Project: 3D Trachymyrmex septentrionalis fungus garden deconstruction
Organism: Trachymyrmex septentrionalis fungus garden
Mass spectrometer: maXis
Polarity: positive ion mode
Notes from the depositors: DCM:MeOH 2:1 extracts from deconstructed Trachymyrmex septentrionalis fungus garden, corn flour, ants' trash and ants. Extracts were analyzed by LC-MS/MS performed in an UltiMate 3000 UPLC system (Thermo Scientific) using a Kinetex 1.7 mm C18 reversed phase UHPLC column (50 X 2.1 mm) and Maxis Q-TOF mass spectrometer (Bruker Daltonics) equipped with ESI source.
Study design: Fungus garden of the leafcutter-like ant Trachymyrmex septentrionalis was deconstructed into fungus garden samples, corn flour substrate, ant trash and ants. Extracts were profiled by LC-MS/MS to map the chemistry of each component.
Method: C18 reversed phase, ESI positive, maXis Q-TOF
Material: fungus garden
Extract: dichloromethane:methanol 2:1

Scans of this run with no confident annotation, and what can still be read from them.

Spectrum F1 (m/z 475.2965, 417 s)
251.0470:9999 C12H12O4P+
252.0515:1308
307.1093:8578 C16H20O4P+
308.1129:1321
363.1715:5380 C20H28O4P+
364.1754:1023
Best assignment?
Likely formula C28H43O4P ([M+H]+, ion C28H44O4P+). Class: Organic phosphoric acids and derivatives. Estimated probability 0.90.
Chance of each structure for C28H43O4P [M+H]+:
- bis(2,4-ditert-butylphenyl) hydrogen phosphate, CC(C)(C)c1ccc(OP(=O)(O)Oc2ccc(C(C)(C)C)cc2C(C)(C)C)c(C(C)(C)C)c1, p=0.30
- bis(2,6-ditert-butylphenyl) hydrogen phosphate, CC(C)(C)c1cccc(C(C)(C)C)c1OP(=O)(O)Oc1c(C(C)(C)C)cccc1C(C)(C)C, p=0.07
- CC(C)(C)CC(C)(C)c1ccc(OP(=O)(O)Oc2ccc(C(C)(C)CC(C)(C)C)cc2)cc1, p=0.04
- bis(3,5-ditert-butylphenyl) hydrogen phosphate, CC(C)(C)c1cc(OP(=O)(O)Oc2cc(C(C)(C)C)cc(C(C)(C)C)c2)cc(C(C)(C)C)c1, p=0.03
- other, p=0.56

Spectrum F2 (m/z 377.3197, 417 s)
102.0940:2751
107.0885:673
123.1169:1305 C9H15+
129.0696:476 C10H9+
142.0789:563
149.1321:737 C11H17+
157.1018:9999 C12H13+
158.1053:834
159.1179:3176 C12H15+
171.1170:724 C13H15+
183.1167:610 C14H15+
185.1314:679
195.1162:558 C15H15+
197.1293:757
199.1499:461 C15H19+
202.1066:1214
209.1359:923
210.1420:545
211.1499:1113 C16H19+
221.1344:466 C17H17+
223.1476:1102 C17H19+
235.1458:1197
237.1633:532 C18H21+
249.1631:1117 C19H21+
250.1696:1065
251.1796:1407 C19H23+
252.1864:716
253.1937:903
302.1935:1080
311.2901:1986
312.2932:492
368.3509:2068
369.3542:776
375.3017:2046
377.3181:3484 C28H41+ (precursor)
Best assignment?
Ion formula probably C28H41+. This scan alone may not settle the call. Estimated probability 0.73.

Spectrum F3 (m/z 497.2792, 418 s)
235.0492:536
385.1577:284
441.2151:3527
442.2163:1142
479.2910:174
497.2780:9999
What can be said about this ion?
Ion formula probably C24H41N4O5S+. This scan alone may not settle the call.

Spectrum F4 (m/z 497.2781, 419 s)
309.1223:138
355.2216:311
385.1439:178
441.2162:3401 C20H33N4O5S+
442.2187:1025
497.2785:9999 C24H41N4O5S+ (precursor)
Best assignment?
Tentatively Cc1c(C)c(S(=O)(=O)NC(N)=NCCCC(N)C(=O)OC(C)(C)C)c(C)c2c1OC(C)(C)CC2 (C24H40N4O5S, [M+H]+). This scan alone may not settle the call. Estimated probability 0.53.
Chance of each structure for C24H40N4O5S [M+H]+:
- Cc1c(C)c(S(=O)(=O)NC(N)=NCCCC(N)C(=O)OC(C)(C)C)c(C)c2c1OC(C)(C)CC2, p=0.53
- other, p=0.47

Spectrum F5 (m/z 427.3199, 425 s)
105.0710:3703 C8H9+
107.0862:2141 C8H11+
133.1026:2651 C10H13+
135.1164:3576 C10H15+
145.1025:5888 C11H13+
147.1200:3308
157.1040:2096
159.1176:2219 C12H15+
161.1311:2059
169.1029:2856 C13H13+
171.1197:2568
173.0975:7846 C12H13O+
183.1168:4912 C14H15+
185.1338:3518 C14H17+
191.1077:6367 C12H15O2+
195.1185:2790 C15H15+
197.1333:3752 C15H17+
199.1132:2585 C14H15O+
202.1079:4421
209.1323:3457 C16H17+
211.1465:2983
223.1471:3798
225.1627:2820
237.1640:3510 C18H21+
238.1697:2420
239.1779:3540
265.1599:2412
267.1734:9999
268.1770:2671
283.1699:3059 C19H23O2+
285.1855:4504 C19H25O2+
311.2947:2441 C20H39O2+
363.2702:3933 C26H35O+
363.3022:3137
391.2984:4279 C28H39O+
409.3073:4016
What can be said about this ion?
Ion formula C28H43O3+; adduct and structure open. Estimated probability 0.99.

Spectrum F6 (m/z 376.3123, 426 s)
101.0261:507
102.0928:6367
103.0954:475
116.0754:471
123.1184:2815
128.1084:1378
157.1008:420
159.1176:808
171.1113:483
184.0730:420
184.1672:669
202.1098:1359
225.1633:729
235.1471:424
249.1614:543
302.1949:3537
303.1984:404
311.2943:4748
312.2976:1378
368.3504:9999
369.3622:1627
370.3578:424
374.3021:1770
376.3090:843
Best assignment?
Fragments with one fitting formula: 159.1176 C12H15+, 128.1084 C7H14NO+. No confident formula. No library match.

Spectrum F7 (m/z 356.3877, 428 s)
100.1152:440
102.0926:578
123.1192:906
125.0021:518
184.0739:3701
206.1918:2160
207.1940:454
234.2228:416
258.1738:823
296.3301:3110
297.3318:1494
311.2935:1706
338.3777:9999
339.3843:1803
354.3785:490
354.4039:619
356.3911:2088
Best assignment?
Neutral losses: H2O to 338.3777. Fragments with one fitting formula: 102.0926 C5H12NO+. No confident formula. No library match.

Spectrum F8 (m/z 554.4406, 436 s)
95.0880:506
102.0917:726 C5H12NO+
115.0234:403
123.1019:579
123.1204:1283
124.1211:410
158.0779:543
185.0955:447 C13H13O+
186.1017:726
197.1287:410
198.1120:513 C10H16NO3+
198.1448:410
202.1088:594 C9H16NO4+
221.1236:410
226.9580:689
245.1500:484
252.1872:410
283.2623:4421 C18H35O2+
284.2694:894
303.1918:440
309.3379:410
340.3205:9999 C21H42NO2+
341.3231:2639
348.1363:440
380.2094:418
464.2255:528
481.2983:499
510.3254:440
513.1935:418
551.6045:1254
552.6027:2485
554.4449:799 C32H60NO6+ (precursor)
Best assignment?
Ion formula C32H60NO6+; adduct and structure open. This scan alone may not settle the call. Estimated probability 0.94.
